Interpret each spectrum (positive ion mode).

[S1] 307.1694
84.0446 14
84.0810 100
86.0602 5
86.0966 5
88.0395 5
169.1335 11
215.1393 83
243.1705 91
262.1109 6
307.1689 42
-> Ranked ion formulas (unconfirmed): C13H27N2O4S+ (98% of fragment height). Top candidate: [M+H]+ of C13H26N2O4S. Under C13H27N2O4S+: assigned ions: 262.1109 C11H20NO4S+, 243.1705 C12H23N2O3+, 215.1393 C10H19N2O3+, 169.1335 C9H17N2O+, 88.0395 C3H6NO2+, 86.0966 C5H12N+, 86.0602 C4H8NO+, 84.0810 C5H10N+, 84.0446 C4H6NO+. Elutes at 164 s.

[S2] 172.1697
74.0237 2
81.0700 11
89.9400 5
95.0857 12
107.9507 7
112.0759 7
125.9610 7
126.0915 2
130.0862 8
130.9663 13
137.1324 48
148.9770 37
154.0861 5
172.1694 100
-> Ion formula probably C10H22NO+. Elutes at 176 s.

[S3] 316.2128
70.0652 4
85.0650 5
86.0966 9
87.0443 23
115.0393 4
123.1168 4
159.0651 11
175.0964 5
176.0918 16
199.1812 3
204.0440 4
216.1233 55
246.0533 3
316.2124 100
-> [M+H]+ of C16H29NO5; best candidate, uncertain: COC(=O)CCC(=O)OCCN1C(C)(C)CC(O)CC1(C)C. Elutes at 171 s.
Peak formulas, by exact mass: m/z 316.2124 C16H30NO5+ (precursor); m/z 216.1233 C10H18NO4+; m/z 176.0918 C7H14NO4+; m/z 175.0964 C8H15O4+; m/z 159.0651 C7H11O4+; m/z 123.1168 C9H15+; m/z 115.0393 C5H7O3+; m/z 87.0443 C4H7O2+; m/z 86.0966 C5H12N+; m/z 85.0650 C5H9O+; m/z 70.0652 C4H8N+
Ranked candidates for C16H29NO5 [M+H]+: COC(=O)CCC(=O)OCCN1C(C)(C)CC(O)CC1(C)C (0.59); C=C(CC(=O)OC)OOCCN1C(C)(C)CC(O)CC1(C)C (0.06); COC(=O)CCC(=O)OCCN1C(C)(C)CCC(O)C1(C)C (0.03); not listed (0.32)

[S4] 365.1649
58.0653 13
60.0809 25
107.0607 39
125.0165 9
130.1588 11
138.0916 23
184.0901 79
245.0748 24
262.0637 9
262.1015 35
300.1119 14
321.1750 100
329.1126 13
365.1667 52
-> Precursor loses CO2 to 321.1750. Fragments with one fitting formula: 138.0916 C8H12NO+, 130.1588 C8H20N+, 107.0607 C6H7N2+, 60.0809 C3H10N+, 58.0653 C3H8N+. Ranked ion formulas (unconfirmed): C17H25N4O3S+ (85% of fragment height). Elutes at 178 s.

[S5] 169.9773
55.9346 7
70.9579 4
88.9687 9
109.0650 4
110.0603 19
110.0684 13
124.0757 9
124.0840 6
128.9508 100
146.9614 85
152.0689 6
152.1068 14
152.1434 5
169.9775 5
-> Reads as iron adduct ion (FeC4H6N2O2+). Elutes at 182 s.

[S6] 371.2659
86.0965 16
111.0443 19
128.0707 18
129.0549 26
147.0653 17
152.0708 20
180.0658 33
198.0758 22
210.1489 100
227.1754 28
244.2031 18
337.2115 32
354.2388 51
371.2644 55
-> Tentatively N'-[6-[(6-amino-6-oxohexanoyl)amino]hexyl]hexanediamide, NC(=O)CCCCC(=O)NCCCCCCNC(=O)CCCCC(N)=O or a related isomer (C18H34N4O4, [M+H]+). Elutes at 184 s.
Peak formulas, by exact mass: m/z 371.2644 C18H35N4O4+ (precursor); m/z 354.2388 C18H32N3O4+ loss of NH3; m/z 244.2031 C12H26N3O2+; m/z 227.1754 C12H23N2O2+; m/z 210.1489 C12H20NO2+; m/z 198.0758 C9H12NO4+; m/z 180.0658 C9H10NO3+; m/z 152.0708 C8H10NO2+; m/z 147.0653 C6H11O4+; m/z 129.0549 C6H9O3+; m/z 128.0707 C6H10NO2+; m/z 111.0443 C6H7O2+; m/z 86.0965 C5H12N+
Ranked candidates for C18H34N4O4 [M+H]+: N'-[6-[(6-amino-6-oxohexanoyl)amino]hexyl]hexanediamide, NC(=O)CCCCC(=O)NCCCCCCNC(=O)CCCCC(N)=O (0.42); not listed (0.58)

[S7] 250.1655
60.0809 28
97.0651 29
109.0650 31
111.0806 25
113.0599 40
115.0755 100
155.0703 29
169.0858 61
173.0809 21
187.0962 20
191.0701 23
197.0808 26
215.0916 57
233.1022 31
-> Ion formula probably C11H24NO5+. Elutes at 172 s.
Peak formulas, by exact mass: m/z 187.0962 C9H15O4+ loss of C2H9NO; m/z 173.0809 C8H13O4+ loss of C3H11NO; m/z 169.0858 C9H13O3+ loss of C2H11NO2; m/z 155.0703 C8H11O3+ loss of C3H13NO2; m/z 115.0755 C6H11O2+; m/z 113.0599 C6H9O2+; m/z 111.0806 C7H11O+; m/z 109.0650 C7H9O+; m/z 97.0651 C6H9O+

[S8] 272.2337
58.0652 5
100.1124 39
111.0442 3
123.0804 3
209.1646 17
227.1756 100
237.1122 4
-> Precursor loses C2H7N to 227.1756. Fragments with one fitting formula: 100.1124 C6H14N+. Ranked ion formulas (unconfirmed): C14H30N3O2+ (80% of fragment height). Elutes at 183 s.

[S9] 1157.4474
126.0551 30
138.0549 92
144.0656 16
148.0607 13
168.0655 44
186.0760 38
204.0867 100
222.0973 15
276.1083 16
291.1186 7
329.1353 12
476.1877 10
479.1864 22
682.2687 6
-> Fragments with one fitting formula: 144.0656 C6H10NO3+, 126.0551 C6H8NO2+. Elutes at 166 s.

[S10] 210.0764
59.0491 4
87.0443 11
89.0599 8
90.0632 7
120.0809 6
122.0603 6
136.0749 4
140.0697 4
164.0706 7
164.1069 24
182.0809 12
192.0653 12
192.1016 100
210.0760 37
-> Ion formula C10H12NO4+; adduct and structure open. Elutes at 170 s.

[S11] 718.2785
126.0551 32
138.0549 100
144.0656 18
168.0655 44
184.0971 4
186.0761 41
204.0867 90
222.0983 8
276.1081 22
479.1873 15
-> Ion C28H48NO20+, likely [M+H]+ of C28H47NO20; structure open. Elutes at 161 s.
Peak formulas, by exact mass: m/z 276.1081 C11H18NO7+; m/z 222.0983 C8H16NO6+; m/z 204.0867 C8H14NO5+; m/z 186.0761 C8H12NO4+; m/z 168.0655 C8H10NO3+; m/z 144.0656 C6H10NO3+; m/z 138.0549 C7H8NO2+; m/z 126.0551 C6H8NO2+

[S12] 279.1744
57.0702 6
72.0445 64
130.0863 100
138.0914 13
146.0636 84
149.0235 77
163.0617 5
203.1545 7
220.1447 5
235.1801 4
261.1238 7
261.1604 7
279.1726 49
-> Ranked ion formulas (unconfirmed): C12H27N2O3S+ (79% of fragment height). Top candidate: [M+H]+ of C12H26N2O3S. Under C12H27N2O3S+: fragment formulas: 146.0636 C6H12NOS+, 138.0914 C8H12NO+, 130.0863 C6H12NO2+, 72.0445 C3H6NO+, 57.0702 C4H9+. Elutes at 162 s.

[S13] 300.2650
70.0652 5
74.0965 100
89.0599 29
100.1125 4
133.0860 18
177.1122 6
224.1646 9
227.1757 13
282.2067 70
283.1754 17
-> Fragments with one fitting formula: 89.0599 C4H9O2+, 74.0965 C4H12N+, 70.0652 C4H8N+. Commonly read as 89.0599 (polyethylene glycol unit), though other structures fit. Elutes at 183 s.

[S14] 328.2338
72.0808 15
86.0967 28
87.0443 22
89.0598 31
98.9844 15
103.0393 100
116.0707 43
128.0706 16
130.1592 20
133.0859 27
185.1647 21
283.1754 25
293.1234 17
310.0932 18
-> Ion formula probably C14H34NO7+. A better scan would help confirm this. Elutes at 176 s.
Peak formulas, by exact mass: m/z 283.1754 C12H27O7+ loss of C2H7N; m/z 133.0859 C6H13O3+; m/z 103.0393 C4H7O3+; m/z 89.0598 C4H9O2+; m/z 87.0443 C4H7O2+

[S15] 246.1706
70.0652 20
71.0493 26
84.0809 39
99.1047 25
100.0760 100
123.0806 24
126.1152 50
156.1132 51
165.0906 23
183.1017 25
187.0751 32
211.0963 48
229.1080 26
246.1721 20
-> Ion formula C12H24NO4+; adduct and structure open. A better scan would help confirm this. Elutes at 178 s.
Peak formulas, by exact mass: m/z 246.1721 C12H24NO4+ (precursor); m/z 183.1017 C10H15O3+ loss of C2H9NO; m/z 165.0906 C10H13O2+ loss of C2H11NO2; m/z 123.0806 C8H11O+; m/z 71.0493 C4H7O+

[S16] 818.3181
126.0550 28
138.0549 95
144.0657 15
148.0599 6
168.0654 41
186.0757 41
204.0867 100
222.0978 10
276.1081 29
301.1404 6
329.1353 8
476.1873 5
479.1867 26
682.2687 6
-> Fragments with one fitting formula: 144.0657 C6H10NO3+, 126.0550 C6H8NO2+. Elutes at 167 s.

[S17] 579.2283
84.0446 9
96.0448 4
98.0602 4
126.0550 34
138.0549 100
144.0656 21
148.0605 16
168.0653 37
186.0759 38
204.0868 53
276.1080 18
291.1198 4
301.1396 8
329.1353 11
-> Fragments with one fitting formula: 144.0656 C6H10NO3+, 126.0550 C6H8NO2+, 84.0446 C4H6NO+. Elutes at 166 s.

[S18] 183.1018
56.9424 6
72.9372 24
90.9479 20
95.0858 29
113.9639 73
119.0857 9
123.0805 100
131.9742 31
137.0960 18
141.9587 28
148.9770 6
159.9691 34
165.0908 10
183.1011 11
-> Ion C10H15O3+, likely [M+H]+ of C10H14O3; structure open. Much of the strong signal is not assigned to this ion. Elutes at 179 s.

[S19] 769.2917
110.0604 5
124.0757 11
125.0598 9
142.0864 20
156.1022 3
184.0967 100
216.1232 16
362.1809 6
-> Fragments with one fitting formula: 142.0864 C7H12NO2+, 125.0598 C7H9O2+, 124.0757 C7H10NO+, 110.0604 C6H8NO+. Elutes at 164 s.

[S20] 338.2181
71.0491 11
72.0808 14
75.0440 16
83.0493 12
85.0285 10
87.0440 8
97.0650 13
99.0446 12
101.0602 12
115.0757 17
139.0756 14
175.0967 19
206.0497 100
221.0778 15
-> Ion C15H32NO7+, likely [M+NH4]+ of C15H28O7; structure open. A better scan would help confirm this. Elutes at 161 s.
Peak formulas, by exact mass: m/z 175.0967 C8H15O4+; m/z 139.0756 C8H11O2+; m/z 115.0757 C6H11O2+; m/z 101.0602 C5H9O2+; m/z 99.0446 C5H7O2+; m/z 97.0650 C6H9O+; m/z 87.0440 C4H7O2+; m/z 85.0285 C4H5O2+; m/z 83.0493 C5H7O+; m/z 75.0440 C3H7O2+; m/z 71.0491 C4H7O+

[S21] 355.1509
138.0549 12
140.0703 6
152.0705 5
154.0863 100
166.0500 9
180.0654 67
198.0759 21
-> Ion C16H23N2O7+, likely [M+H]+ of C16H22N2O7; structure open. A better scan would help confirm this. Elutes at 172 s.
Peak formulas, by exact mass: m/z 198.0759 C9H12NO4+; m/z 180.0654 C9H10NO3+; m/z 166.0500 C8H8NO3+; m/z 154.0863 C8H12NO2+; m/z 152.0705 C8H10NO2+; m/z 140.0703 C7H10NO2+; m/z 138.0549 C7H8NO2+

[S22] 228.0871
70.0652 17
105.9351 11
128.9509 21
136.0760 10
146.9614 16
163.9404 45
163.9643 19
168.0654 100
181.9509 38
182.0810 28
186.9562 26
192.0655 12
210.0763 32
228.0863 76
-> Ion C10H14NO5+, likely [M+H]+ of C10H13NO5; structure open. A better scan would help confirm this. Elutes at 165 s.
Peak formulas, by exact mass: m/z 228.0863 C10H14NO5+ (precursor); m/z 210.0763 C10H12NO4+ loss of H2O; m/z 192.0655 C10H10NO3+ loss of 2 H2O; m/z 182.0810 C9H12NO3+ loss of CH2O2; m/z 168.0654 C8H10NO3+ loss of C2H4O2; m/z 136.0760 C8H10NO+ loss of C2H4O4; m/z 70.0652 C4H8N+

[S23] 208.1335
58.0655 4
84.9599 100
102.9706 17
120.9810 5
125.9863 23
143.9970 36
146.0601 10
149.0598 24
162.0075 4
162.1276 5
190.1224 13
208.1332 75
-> Ion formula C12H18NO2+; adduct and structure open. A better scan would help confirm this. Much of the strong signal is not assigned to this ion. Elutes at 165 s.

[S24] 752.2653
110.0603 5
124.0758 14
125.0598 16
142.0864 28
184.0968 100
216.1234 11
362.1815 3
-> Fragments with one fitting formula: 142.0864 C7H12NO2+, 125.0598 C7H9O2+, 124.0758 C7H10NO+, 110.0603 C6H8NO+. Ranked ion formulas (unconfirmed): C28H50NO20S+ (100% of fragment height); C24H50NO25+ (100% of fragment height). Elutes at 163 s.

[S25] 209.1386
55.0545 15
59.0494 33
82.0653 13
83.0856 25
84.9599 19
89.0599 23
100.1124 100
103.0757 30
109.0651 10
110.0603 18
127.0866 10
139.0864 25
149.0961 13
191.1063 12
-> Ion formula C9H21O5+; adduct and structure open. Elutes at 179 s.

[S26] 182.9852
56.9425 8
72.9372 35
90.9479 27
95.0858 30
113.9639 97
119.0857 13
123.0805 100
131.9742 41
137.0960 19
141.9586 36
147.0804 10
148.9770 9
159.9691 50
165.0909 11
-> Likely inorganic or metal-containing ion. Elutes at 181 s.

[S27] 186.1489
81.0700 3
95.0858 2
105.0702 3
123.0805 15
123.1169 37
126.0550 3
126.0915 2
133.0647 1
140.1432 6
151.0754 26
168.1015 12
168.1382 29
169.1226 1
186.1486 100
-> Ion C10H20NO2+, likely [M+H]+ of C10H19NO2; structure open. Elutes at 175 s.
Peak formulas, by exact mass: m/z 186.1486 C10H20NO2+ (precursor); m/z 168.1382 C10H18NO+ loss of H2O; m/z 140.1432 C9H18N+ loss of CH2O2; m/z 126.0915 C7H12NO+ loss of C3H8O; m/z 123.1169 C9H15+ loss of CH5NO2; m/z 123.0805 C8H11O+ loss of C2H9NO; m/z 105.0702 C8H9+ loss of C2H11NO2; m/z 95.0858 C7H11+ loss of C3H9NO2; m/z 81.0700 C6H9+

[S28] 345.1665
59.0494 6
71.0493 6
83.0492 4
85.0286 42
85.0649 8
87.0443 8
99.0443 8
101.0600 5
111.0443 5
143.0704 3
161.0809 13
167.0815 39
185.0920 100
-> Ranked ion formulas (unconfirmed): C15H25N2O7+ (100% of fragment height). Top candidate: [M+H]+ of C15H24N2O7. Under C15H25N2O7+: fragments: 185.0920 C8H13N2O3+, 167.0815 C8H11N2O2+, 161.0809 C7H13O4+, 111.0443 C6H7O2+, 101.0600 C5H9O2+, 99.0443 C5H7O2+, 87.0443 C4H7O2+, 85.0649 C5H9O+, 85.0286 C4H5O2+, 83.0492 C5H7O+, 71.0493 C4H7O+, 59.0494 C3H7O+. Elutes at 163 s.

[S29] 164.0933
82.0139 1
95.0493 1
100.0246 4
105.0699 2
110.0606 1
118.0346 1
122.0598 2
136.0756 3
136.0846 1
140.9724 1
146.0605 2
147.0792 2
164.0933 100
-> Ion formula C7H10N5+; adduct and structure open. A better scan would help confirm this. Elutes at 162 s.

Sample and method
Source given for the study: Cyanobacteria
Instrument: Q Exactive
Preparation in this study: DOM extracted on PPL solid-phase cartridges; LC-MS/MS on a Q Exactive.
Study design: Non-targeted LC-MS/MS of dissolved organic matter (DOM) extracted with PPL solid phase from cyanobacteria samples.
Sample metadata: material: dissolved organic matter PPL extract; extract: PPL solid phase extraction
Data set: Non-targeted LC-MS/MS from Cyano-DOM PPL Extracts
